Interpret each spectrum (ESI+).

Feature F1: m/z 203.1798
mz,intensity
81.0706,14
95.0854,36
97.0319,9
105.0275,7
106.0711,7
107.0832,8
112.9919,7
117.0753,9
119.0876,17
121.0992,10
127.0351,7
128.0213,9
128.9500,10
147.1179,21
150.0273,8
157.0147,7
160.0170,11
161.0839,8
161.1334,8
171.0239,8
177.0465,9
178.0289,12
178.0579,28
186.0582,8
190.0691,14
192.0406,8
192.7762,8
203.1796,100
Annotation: Tentative composition C15H23+. RT = 5.5 min

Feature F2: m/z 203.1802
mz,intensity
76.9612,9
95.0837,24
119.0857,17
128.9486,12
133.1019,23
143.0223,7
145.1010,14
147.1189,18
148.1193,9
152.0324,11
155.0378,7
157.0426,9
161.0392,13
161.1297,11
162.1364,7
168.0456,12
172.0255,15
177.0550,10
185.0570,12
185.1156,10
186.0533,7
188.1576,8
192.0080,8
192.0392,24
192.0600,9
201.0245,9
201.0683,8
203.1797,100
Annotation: Ion formula C15H23+; adduct and structure open. This scan alone may not settle the call. RT = 5.5 min

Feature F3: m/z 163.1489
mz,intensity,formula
79.0526,7,
81.0688,38,
82.0750,7,
83.0866,12,C6H11+ (C6H8 lost)
84.9631,8,
87.0451,9,
87.9768,3,
91.0545,8,C7H7+ (C5H12 lost)
107.0852,94,C8H11+ (C4H8 lost)
108.0912,10,
115.0272,10,
122.1056,7,
128.0580,11,
130.0704,5,
130.1722,8,
136.1072,3,
139.9834,9,
140.0314,7,
161.0354,16,
163.1492,100,C12H19+ precursor
Annotation: Ion formula C12H19+; adduct and structure open. This scan alone may not settle the call. RT = 5.5 min

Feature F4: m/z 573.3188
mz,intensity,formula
81.0321,17,C3H6NaO+
95.0845,3,
119.0861,2,
125.0569,32,C5H10NaO2+
139.0129,2,
147.1168,3,
163.1467,6,
203.1793,5,C15H23+
230.0881,3,
243.1725,40,C15H24NaO+
244.1747,7,
251.0710,4,C16H11O3+
251.1226,3,
331.0551,3,
339.0284,4,
344.0501,3,
345.2426,100,C22H33O3+
345.3330,2,
346.2440,26,
347.0952,2,
347.2429,5,C18H35O6+
349.0659,3,
349.1412,47,C20H22NaO4+
350.1448,8,
361.0456,3,
379.0637,3,
387.1082,2,
405.1155,2,
Annotation: Tentative composition C34H46NaO6+. RT = 5.5 min

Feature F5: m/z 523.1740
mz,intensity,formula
109.0996,2,
141.0242,2,
163.1516,3,
223.0898,3,
229.0851,2,
259.1000,4,
265.0491,5,C16H9O4+
265.0851,100,
266.0870,22,
267.1001,17,C15H16NaO3+
268.0912,4,
280.1323,2,
281.0779,48,C15H14NaO4+
282.0854,9,
285.1165,3,
289.0919,3,
293.0874,2,
299.0888,15,C15H16NaO5+
300.0933,5,
371.1008,6,
372.1123,2,
387.1096,4,
411.1362,6,
521.1204,3,
Annotation: Tentative composition C30H28NaO7+. This scan alone may not settle the call. RT = 5.5 min

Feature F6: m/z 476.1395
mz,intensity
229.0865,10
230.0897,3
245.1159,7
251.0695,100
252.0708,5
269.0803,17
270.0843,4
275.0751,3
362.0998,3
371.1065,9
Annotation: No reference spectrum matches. Formula: undetermined. RT = 5.5 min

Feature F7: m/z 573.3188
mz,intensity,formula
81.0311,25,C3H6NaO+
119.0847,2,
125.0565,16,C5H10NaO2+
126.0608,3,
135.1195,2,
147.1107,2,
163.1454,3,
183.1004,4,C8H16NaO3+
243.1710,27,C15H24NaO+
244.1755,7,
251.0692,3,
269.0819,3,
317.0158,2,
331.0477,2,
345.1903,3,
345.2407,100,C20H34NaO3+
346.2466,20,
347.2491,3,
349.0584,2,
349.1426,35,
379.0661,4,
Annotation: Tentative composition C34H46NaO6+. RT = 5.4 min

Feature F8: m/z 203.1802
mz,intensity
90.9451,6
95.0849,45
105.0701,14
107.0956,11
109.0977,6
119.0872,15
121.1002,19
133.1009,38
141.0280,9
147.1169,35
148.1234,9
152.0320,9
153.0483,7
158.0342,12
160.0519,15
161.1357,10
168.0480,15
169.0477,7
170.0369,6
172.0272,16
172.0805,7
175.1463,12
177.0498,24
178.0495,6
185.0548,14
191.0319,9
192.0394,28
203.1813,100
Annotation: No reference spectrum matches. Formula candidates: C15H23+ (score 0.18, explains 28%). Mass differences fit C4H8 to 147.1169. By mass alone: 147.1169 C11H15+, 133.1009 C10H13+, 105.0701 C8H9+, 95.0849 C7H11+. RT = 5.5 min

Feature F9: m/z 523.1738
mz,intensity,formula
95.0860,4,
175.0382,4,
177.0428,3,
198.0861,2,
254.0226,3,
265.0854,100,C17H13O3+
266.0855,18,
267.1049,18,
281.0800,58,
282.0850,10,
283.0753,3,
285.1078,3,
299.0839,9,
317.0308,2,
331.0540,2,
331.1582,2,
359.0958,3,
362.2783,3,
367.1600,4,
369.1016,4,
371.0987,6,
380.1097,2,
387.1116,4,
405.1160,5,
412.1343,2,
446.1743,3,
498.4847,2,
521.1428,7,
Annotation: Ion C30H28NaO7+, likely [M+Na]+ of C30H28O7; structure open. This scan alone may not settle the call. RT = 5.5 min

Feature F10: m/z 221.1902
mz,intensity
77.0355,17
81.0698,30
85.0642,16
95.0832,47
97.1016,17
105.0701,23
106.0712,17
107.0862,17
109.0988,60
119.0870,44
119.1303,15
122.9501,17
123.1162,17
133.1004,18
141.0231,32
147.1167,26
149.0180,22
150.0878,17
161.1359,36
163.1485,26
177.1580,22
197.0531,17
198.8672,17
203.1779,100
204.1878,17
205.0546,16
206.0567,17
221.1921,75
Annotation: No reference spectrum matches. Formula: undetermined. By mass alone: 163.1485 C12H19+, 147.1167 C11H15+, 123.1162 C9H15+, 107.0862 C8H11+, 105.0701 C8H9+, 97.1016 C7H13+, 81.0698 C6H9+. RT = 5.5 min

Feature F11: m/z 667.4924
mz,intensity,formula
81.0298,11,
107.0858,4,C8H11+
125.0193,6,
125.0571,16,C5H10NaO2+
128.9515,4,
203.1761,4,
204.1858,5,
229.0851,6,C14H13O3+
239.1273,4,
243.1723,35,C15H24NaO+
244.1750,8,
281.0450,5,
337.0909,5,
337.2110,4,
344.2296,6,
345.1888,4,
345.2424,100,C22H33O3+
346.2438,30,
349.1413,59,
350.1445,5,
352.0973,4,
379.2108,5,
385.1060,4,
387.1084,5,
399.1115,4,
414.7007,4,
435.1297,6,
437.0471,4,
Annotation: Tentative composition C40H68NaO6+. RT = 5.5 min

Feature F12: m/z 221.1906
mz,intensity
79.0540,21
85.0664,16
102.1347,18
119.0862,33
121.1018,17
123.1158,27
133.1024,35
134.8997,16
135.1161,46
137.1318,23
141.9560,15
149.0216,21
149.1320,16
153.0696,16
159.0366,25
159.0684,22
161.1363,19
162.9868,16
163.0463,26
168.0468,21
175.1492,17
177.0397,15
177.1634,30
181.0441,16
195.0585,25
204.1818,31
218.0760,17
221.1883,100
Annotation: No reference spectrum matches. Formula: undetermined. Mass differences fit C2H6O to 175.1492. By mass alone: 149.1320 C11H17+, 137.1318 C10H17+, 121.1018 C9H13+, 119.0862 C9H11+, 79.0540 C6H7+. RT = 5.5 min

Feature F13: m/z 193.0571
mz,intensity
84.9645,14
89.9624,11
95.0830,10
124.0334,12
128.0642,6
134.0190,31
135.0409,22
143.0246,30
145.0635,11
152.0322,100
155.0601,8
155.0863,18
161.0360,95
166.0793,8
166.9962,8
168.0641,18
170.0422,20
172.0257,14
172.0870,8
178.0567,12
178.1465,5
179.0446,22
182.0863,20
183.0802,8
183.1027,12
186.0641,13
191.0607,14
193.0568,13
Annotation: Likely calcium adduct ion: CaC6H17O2S+. RT = 5.5 min

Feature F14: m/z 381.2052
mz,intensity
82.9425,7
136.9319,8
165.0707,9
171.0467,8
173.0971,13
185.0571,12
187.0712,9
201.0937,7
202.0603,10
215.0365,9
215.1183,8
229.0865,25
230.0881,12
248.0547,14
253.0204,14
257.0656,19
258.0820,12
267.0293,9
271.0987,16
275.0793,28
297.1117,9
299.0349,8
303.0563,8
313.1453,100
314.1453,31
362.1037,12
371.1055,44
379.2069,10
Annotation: Tentative composition C24H29O4+. This scan alone may not settle the call. Some main peaks are unassigned, so the spectrum may be mixed. RT = 5.5 min

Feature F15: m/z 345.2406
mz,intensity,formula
81.0307,85,C3H6NaO+
81.0704,8,C6H9+
82.0404,6,
95.0922,7,
116.0689,8,
119.0860,7,C9H11+
125.0576,58,C5H10NaO2+
133.0992,13,
146.0555,9,
147.1180,7,C11H15+
149.0202,6,C6H6NaO3+
163.1464,12,
219.0579,7,
221.1861,8,
229.9853,7,
243.1722,100,C15H24NaO+
244.1767,14,
259.1101,6,
261.1616,8,
261.1859,8,C17H25O2+ (C3H9NaO lost)
262.1875,10,
265.8094,6,
293.2150,8,
314.0897,10,
327.1312,7,
328.7480,9,
343.2151,6,
345.2393,67,C20H34NaO3+ precursor
Annotation: Ion C20H34NaO3+, likely [M+Na]+ of C20H34O3; structure open. RT = 5.5 min.
Structure candidates for C20H34O3 [M+Na]+, most likely first: CC(C)CC(=O)OC1CC2(C)OC(C)(C)C1CC1C(C)CCC12: 0.11 | CC1=CCC2(C)CCC(O)(C(C)C)C2C(OC(=O)CC(C)C)C1: 0.05 | CCC(C)C(=O)OC(C)(C)C12CC3CC(C1)C(C(C)(C)O)(C3)C2: 0.04 | something else: 0.80

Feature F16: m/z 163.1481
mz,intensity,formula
79.0545,15,C6H7+ (C6H12 lost)
80.9478,8,
81.0705,23,C6H9+ (C6H10 lost)
84.9626,8,
93.0689,3,
99.0437,5,
105.0681,5,
107.0853,65,C8H11+ (C4H8 lost)
108.0726,8,
108.0938,9,
117.0566,7,
121.1011,7,C9H13+ (C3H6 lost)
133.0329,7,
143.0220,3,
151.9950,6,
152.0274,15,
153.0003,8,
155.0888,9,
161.0348,19,
161.1655,9,
163.1487,100,C12H19+ precursor
Annotation: Tentative composition C12H19+. RT = 5.5 min

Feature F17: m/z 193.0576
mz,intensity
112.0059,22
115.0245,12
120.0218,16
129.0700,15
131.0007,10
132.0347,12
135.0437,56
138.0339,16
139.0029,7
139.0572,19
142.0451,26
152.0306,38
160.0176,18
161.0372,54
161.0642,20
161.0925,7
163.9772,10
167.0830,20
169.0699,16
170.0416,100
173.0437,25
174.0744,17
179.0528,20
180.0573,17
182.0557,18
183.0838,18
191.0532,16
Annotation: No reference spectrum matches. Formula: undetermined. By mass alone: 129.0700 C10H9+. RT = 5.5 min

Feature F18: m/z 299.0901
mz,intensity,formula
123.0400,9,
155.0047,11,
155.0524,13,
168.0629,8,
171.0486,9,
171.0726,11,
175.0386,100,C10H7O3+
185.0621,14,
187.0377,24,C9H8NaO3+
195.1035,12,
210.0590,11,
212.0328,9,
228.0777,12,C14H12O3+•
229.0820,18,
230.1189,9,
231.1028,25,C14H15O3+ (CHNaO2 lost)
232.1035,21,
241.1424,9,
243.1012,11,
251.0354,12,
253.7903,9,
256.0601,9,
266.0727,15,
274.0562,9,
274.9924,11,
275.0677,10,
287.0777,12,
297.1079,9,
Annotation: Tentative composition C15H16NaO5+. This scan alone may not settle the call. RT = 5.6 min.
Structure candidates for C15H16O5 [M+Na]+, most likely first: Lactucin, C=C1C(=O)OC2C3C(CO)=CC(=O)C3=C(C)CC(O)C12: 0.25 | Vernolepin, C=CC12COC(=O)C(=C)C1C1OC(=O)C(=C)C1C(O)C2: 0.07 | something else: 0.68

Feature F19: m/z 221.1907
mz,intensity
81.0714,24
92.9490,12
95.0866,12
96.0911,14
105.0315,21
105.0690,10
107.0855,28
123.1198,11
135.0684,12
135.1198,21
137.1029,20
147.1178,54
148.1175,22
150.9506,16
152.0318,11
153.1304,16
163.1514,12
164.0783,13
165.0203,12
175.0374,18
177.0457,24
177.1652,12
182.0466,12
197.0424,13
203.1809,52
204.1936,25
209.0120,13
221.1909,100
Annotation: [M+H]+ of C15H24O; best candidate, uncertain: b-Caryophyllene oxide, C=C1CCC2OC2(C)CCC2C1CC2(C)C. Some main peaks are unassigned, so the spectrum may be mixed. RT = 5.5 min

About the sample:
Instrument: maXis 4G
Sample: method: maXis 4G LC-MS; run type: blank
Data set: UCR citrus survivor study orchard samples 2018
Tags: citrus, greening, HLB, leaf, orchard, florida
Repository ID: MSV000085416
